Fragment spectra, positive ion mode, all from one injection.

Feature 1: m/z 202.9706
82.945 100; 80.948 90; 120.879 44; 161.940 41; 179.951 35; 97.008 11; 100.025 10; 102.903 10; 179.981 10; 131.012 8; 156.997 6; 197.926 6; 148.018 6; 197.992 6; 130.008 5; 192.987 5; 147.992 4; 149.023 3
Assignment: Likely inorganic or metal-containing ion. (p = 0.80). Retention 34 s.

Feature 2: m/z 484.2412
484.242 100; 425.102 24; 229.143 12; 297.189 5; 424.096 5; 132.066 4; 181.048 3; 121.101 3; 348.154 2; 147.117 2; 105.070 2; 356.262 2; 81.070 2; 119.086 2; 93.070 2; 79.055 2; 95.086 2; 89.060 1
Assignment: Fragments with one fitting formula: 147.117 C11H15+, 132.066 C5H10NO3+, 121.101 C9H13+, 119.086 C9H11+, 105.070 C8H9+, 95.086 C7H11+, 93.070 C7H9+, 89.060 C4H9O2+, 81.070 C6H9+, 79.055 C6H7+. Retention 418 s.

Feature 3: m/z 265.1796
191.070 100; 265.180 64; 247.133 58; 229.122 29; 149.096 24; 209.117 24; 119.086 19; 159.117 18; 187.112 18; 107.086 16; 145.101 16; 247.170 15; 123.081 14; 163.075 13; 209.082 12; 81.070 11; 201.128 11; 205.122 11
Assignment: Ion formula C16H25O3+; adduct and structure open. (p = 0.99). Retention 391 s.
Fragment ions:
81.070 = C6H9+
107.086 = C8H11+
119.086 = C9H11+
123.081 = C8H11O+
145.101 = C11H13+
149.096 = C10H13O+
159.117 = C12H15+
163.075 = C10H11O2+
187.112 = C13H15O+ loss of C3H10O2
201.128 = C14H17O+ loss of C2H8O2
205.122 = C13H17O2+ loss of C3H8O
209.117 = C12H17O3+ loss of C4H8
247.170 = C16H23O2+ loss of H2O
265.180 = C16H25O3+ precursor

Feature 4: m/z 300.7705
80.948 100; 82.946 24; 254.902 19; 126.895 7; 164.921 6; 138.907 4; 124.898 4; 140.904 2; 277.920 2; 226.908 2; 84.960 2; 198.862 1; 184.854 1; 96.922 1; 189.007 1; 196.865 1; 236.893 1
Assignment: Likely inorganic or metal-containing ion. (p = 0.80). Retention 36 s.

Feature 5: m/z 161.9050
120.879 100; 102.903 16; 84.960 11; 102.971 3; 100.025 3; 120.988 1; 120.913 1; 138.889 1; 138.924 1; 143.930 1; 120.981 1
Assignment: Likely inorganic or metal-containing ion. (p = 0.80). Retention 38 s.

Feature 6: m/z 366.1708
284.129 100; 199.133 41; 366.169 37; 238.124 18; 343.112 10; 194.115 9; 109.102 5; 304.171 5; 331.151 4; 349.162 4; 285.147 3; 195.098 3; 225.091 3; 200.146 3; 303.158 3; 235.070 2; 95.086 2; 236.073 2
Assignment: C17H29NNaO4S+; most likely C17H29NO4S as [M+Na]+. No structure assigned. Another ion of the same compound would help confirm this. (p = 0.81). Retention 400 s.
Fragment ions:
109.102 = C8H13+
194.115 = C9H17NNaO2+
199.133 = C11H19O3+
238.124 = C11H21NNaOS+
284.129 = C12H23NNaO3S+ loss of C5H6O
304.171 = C16H27NNaOS+ loss of CH2O3
366.169 = C17H29NNaO4S+ precursor

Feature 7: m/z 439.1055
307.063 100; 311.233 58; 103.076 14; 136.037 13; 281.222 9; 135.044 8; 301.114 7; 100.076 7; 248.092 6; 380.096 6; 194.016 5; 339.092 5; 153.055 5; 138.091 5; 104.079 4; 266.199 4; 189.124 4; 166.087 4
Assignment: Neutral losses: C5H8O4 to 307.063. Fragments with one fitting formula: 103.076 C5H11O2+, 100.076 C5H10NO+. Retention 428 s.

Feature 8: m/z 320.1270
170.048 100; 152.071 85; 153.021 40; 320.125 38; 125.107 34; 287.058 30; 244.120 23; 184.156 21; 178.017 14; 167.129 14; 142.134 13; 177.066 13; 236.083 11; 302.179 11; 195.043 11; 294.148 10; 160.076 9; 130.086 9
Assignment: Formula candidates: C15H19ClN5O+ (76% of fragment height); C12H22N3O5S+ (69% of fragment height). Fragments with one fitting formula: 167.129 C8H15N4+, 152.071 C8H10NO2+, 142.134 C7H16N3+, 130.086 C6H12NO2+, 125.107 C7H13N2+. Retention 398 s.

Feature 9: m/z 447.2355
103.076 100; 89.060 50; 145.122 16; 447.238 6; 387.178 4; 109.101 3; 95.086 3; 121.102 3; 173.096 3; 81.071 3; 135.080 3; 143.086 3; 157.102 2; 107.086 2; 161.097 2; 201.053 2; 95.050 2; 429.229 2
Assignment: Formula candidates: C23H36NaO7+ (91% of fragment height). Fragments with one fitting formula: 103.076 C5H11O2+, 89.060 C4H9O2+. Retention 434 s.

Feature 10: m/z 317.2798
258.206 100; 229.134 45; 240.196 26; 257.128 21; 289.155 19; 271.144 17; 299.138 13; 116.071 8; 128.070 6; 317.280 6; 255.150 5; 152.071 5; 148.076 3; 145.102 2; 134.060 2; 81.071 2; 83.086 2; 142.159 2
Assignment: Neutral losses: C3H9N to 258.206. Fragments with one fitting formula: 116.071 C5H10NO2+. Retention 366 s.

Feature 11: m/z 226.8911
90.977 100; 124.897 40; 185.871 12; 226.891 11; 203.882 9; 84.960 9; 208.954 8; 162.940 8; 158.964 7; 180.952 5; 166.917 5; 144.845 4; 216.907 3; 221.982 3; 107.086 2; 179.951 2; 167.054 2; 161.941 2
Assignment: Likely inorganic or metal-containing ion. (p = 0.80). Retention 40 s.

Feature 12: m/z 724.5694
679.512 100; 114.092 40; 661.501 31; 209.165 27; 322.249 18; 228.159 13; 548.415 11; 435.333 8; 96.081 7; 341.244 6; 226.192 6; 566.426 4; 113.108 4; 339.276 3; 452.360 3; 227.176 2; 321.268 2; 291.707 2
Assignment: Neutral losses: C2H7N to 679.512. Fragments with one fitting formula: 114.092 C6H12NO+, 96.081 C6H10N+. Retention 306 s.

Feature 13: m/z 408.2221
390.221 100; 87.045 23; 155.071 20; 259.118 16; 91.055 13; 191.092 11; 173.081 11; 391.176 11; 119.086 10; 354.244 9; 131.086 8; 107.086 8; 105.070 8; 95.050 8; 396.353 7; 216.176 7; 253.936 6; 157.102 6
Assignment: Fragments with one fitting formula: 173.081 C8H13O4+, 157.102 C12H13+, 155.071 C8H11O3+, 131.086 C10H11+, 119.086 C9H11+, 107.086 C8H11+, 105.070 C8H9+, 95.050 C6H7O+, 91.055 C7H7+, 87.045 C4H7O2+. Retention 365 s.

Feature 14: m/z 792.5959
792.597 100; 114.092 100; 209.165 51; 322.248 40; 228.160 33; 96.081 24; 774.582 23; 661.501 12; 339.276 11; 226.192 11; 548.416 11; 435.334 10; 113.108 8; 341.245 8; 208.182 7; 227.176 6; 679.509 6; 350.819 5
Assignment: Fragments with one fitting formula: 114.092 C6H12NO+, 113.108 C6H13N2+, 96.081 C6H10N+. Retention 322 s.

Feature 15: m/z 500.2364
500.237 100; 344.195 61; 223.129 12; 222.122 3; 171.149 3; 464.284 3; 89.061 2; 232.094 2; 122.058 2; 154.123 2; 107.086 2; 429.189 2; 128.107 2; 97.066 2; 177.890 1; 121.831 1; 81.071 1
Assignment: Formula candidates: C24H35N3NaO7+ (77% of fragment height). Retention 389 s.

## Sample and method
Source given for the study: environmental samples
Acquired on: Q Exactive
Preparation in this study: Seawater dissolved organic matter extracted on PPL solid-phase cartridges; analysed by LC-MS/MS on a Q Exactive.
Extract: PPL solid phase extraction
Material: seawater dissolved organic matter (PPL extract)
Setting: coastal survey (MBHUI)
Project: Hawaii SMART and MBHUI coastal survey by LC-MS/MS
